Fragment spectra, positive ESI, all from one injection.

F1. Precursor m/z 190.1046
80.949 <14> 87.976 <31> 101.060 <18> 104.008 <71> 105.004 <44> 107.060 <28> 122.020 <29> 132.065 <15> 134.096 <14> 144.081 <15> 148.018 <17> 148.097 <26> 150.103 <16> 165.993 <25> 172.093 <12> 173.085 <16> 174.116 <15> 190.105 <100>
Neutral losses: H2O to 172.093. By mass alone: 132.065 C5H10NO3+, 107.060 C6H7N2+. It comes off at 10.0 min.

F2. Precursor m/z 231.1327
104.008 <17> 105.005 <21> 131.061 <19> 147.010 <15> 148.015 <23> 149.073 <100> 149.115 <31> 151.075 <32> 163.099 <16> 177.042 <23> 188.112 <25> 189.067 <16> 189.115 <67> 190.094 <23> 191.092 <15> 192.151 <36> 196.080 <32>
Not annotated. It comes off at 10.4 min.

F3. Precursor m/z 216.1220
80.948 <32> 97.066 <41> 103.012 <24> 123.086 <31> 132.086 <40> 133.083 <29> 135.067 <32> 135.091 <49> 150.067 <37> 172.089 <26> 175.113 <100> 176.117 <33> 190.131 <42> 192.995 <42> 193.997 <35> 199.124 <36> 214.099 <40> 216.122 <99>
By mass alone: 135.091 C8H11N2+. It comes off at 10.4 min.

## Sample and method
Source: Homo sapiens
MS platform: impact
Study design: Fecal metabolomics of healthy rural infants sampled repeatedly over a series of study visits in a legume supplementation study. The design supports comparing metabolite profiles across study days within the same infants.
Material: feces
Clinical group: healthy
Time: day 12
Extract: ethanol-water (9:1)
Method: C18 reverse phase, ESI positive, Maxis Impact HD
Project: Malawi Legume Study
Keywords: Stool, metabolomics
